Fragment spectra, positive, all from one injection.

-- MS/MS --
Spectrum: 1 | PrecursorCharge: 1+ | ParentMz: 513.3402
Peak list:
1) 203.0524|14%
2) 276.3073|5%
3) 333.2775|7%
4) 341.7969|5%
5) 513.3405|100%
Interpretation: Ion formula probably C26H50NaO8+. Confidence 0.86. Elutes at 276 s.
Fragment ions: m/z 203.0524 C6H12NaO6+ | m/z 333.2775 C20H38NaO2+ | m/z 513.3405 C26H50NaO8+ precursor
Structure candidates for C26H50O8 [M+Na]+, most likely first: CC(=CC(=O)OC(O)C(O)C(O)C(O)C(O)CO)CCCC(C)CCCC(C)CCCC(C)C 8% | CCCCCCCCCCCCC(CCCCCCC(=O)O)OC1OC(CO)C(O)C(O)C1O 4% | CCCCCCCCCCCCCCC(CCCCC(=O)O)OC1OC(CO)C(O)C(O)C1O 3% | something else 85%

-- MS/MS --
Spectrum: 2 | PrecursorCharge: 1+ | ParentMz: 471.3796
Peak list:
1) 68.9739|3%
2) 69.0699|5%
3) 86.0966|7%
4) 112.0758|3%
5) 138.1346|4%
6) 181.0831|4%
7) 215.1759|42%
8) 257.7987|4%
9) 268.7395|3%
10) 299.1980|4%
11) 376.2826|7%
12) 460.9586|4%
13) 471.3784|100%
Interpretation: Low-mass fragments fit 112.0758 C6H10NO+, 86.0966 C5H12N+, 69.0699 C5H9+. Often a marker: 86.0966 (leucine or isoleucine immonium); isomers are possible. Formula candidates: C26H51N2O5+ 0.36. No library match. Elutes at 258 s.

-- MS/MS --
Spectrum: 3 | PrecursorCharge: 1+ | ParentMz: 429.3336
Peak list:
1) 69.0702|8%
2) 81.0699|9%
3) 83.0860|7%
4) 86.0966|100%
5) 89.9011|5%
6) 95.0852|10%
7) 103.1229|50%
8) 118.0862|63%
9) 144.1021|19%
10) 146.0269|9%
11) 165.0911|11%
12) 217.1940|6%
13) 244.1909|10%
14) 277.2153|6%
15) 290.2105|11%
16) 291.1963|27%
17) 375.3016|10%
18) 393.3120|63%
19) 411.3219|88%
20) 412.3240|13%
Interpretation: Mass differences fit 2 H2O to 393.3120, 3 H2O to 375.3016. Low-mass fragments fit 165.0911 C10H13O2+, 144.1021 C7H14NO2+, 118.0862 C5H12NO2+, 103.1229 C5H15N2+, 95.0852 C7H11+, 86.0966 C5H12N+, 83.0860 C6H11+, 81.0699 C6H9+, 69.0702 C5H9+. Often a marker: 86.0966 (leucine or isoleucine immonium); isomers are possible. Formula candidates: C23H45N2O5+ 0.41. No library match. Elutes at 253 s.

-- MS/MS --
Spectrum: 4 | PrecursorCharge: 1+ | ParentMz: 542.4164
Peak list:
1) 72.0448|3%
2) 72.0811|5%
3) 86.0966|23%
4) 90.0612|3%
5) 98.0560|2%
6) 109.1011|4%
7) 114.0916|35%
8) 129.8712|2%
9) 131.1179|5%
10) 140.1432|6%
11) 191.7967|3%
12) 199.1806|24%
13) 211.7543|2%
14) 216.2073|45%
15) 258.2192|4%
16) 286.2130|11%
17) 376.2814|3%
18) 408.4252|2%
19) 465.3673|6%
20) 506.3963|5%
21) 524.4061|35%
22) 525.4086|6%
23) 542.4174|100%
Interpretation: Ion formula probably C29H56N3O6+. This ion alone may not settle the call. Confidence 0.61. Elutes at 255 s.
Fragment ions: m/z 72.0448 C3H6NO+ | m/z 72.0811 C4H10N+ | m/z 86.0966 C5H12N+ | m/z 109.1011 C8H13+ | m/z 114.0916 C6H12NO+ | m/z 131.1179 C6H15N2O+ | m/z 140.1432 C9H18N+ | m/z 199.1806 C11H23N2O+ | m/z 216.2073 C11H26N3O+ | m/z 286.2130 C14H28N3O3+ | m/z 376.2814 C18H38N3O5+ | m/z 506.3963 C29H52N3O4+ | m/z 524.4061 C29H54N3O5+ | m/z 542.4174 C29H56N3O6+ precursor

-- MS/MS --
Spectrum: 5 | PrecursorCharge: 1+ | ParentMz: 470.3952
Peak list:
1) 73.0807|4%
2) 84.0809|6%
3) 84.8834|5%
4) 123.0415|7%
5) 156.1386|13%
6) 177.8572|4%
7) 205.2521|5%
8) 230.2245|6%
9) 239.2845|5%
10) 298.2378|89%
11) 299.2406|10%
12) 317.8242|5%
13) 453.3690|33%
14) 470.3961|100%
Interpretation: Ion formula probably C26H52N3O4+. Confidence 0.60. Elutes at 273 s.
Fragment ions: m/z 84.0809 C5H10N+ | m/z 156.1386 C9H18NO+ | m/z 298.2378 C17H32NO3+ | m/z 453.3690 C26H49N2O4+ | m/z 470.3961 C26H52N3O4+ precursor

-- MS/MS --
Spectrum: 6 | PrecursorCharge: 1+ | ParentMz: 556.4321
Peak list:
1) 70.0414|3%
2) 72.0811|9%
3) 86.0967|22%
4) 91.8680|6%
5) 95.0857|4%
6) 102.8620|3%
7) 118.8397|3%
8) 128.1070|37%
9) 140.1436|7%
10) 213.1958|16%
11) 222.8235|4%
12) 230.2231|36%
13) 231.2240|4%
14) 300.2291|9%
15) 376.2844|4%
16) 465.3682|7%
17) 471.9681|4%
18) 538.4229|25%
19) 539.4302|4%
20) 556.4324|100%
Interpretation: Ion formula probably C30H58N3O6+. Confidence 0.66. Elutes at 261 s.
Fragment ions: m/z 72.0811 C4H10N+ | m/z 86.0967 C5H12N+ | m/z 95.0857 C7H11+ | m/z 128.1070 C7H14NO+ | m/z 140.1436 C9H18N+ | m/z 213.1958 C12H25N2O+ | m/z 230.2231 C12H28N3O+ | m/z 300.2291 C15H30N3O3+ | m/z 465.3682 C27H49N2O4+ | m/z 538.4229 C30H56N3O5+ | m/z 539.4302 C30H57N3O5+• | m/z 556.4324 C30H58N3O6+ precursor

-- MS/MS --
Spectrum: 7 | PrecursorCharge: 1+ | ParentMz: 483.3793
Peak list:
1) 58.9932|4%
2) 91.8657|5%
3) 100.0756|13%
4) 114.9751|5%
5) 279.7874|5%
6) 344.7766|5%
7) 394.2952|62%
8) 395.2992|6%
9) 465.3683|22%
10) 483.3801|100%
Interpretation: Ion formula probably C27H51N2O5+. Confidence 0.67. Elutes at 272 s.
Fragment ions: m/z 100.0756 C5H10NO+ | m/z 394.2952 C23H40NO4+ | m/z 465.3683 C27H49N2O4+ | m/z 483.3801 C27H51N2O5+ precursor

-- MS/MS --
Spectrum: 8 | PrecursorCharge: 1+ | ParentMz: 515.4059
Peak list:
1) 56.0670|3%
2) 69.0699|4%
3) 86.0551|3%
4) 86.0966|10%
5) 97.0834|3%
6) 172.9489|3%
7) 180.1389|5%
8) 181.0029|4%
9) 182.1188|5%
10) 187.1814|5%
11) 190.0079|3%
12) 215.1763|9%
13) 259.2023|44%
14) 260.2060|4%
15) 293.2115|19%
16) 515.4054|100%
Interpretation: Low-mass fragments fit 86.0966 C5H12N+, 69.0699 C5H9+. Often a marker: 86.0966 (leucine or isoleucine immonium); isomers are possible. Formula candidates: C28H55N2O6+ 0.11. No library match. Elutes at 254 s.

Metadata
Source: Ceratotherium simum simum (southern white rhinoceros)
MS platform: Q Exactive
Latitude and longitude as deposited: 32.88 N, 117.23 W
Material: feces
Method: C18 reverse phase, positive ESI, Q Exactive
Health: healthy
Extract: methanol-water (1:1)
Setting: zoo
Sex: female
Title: SD Zoo - Rhino fecal samples 2019
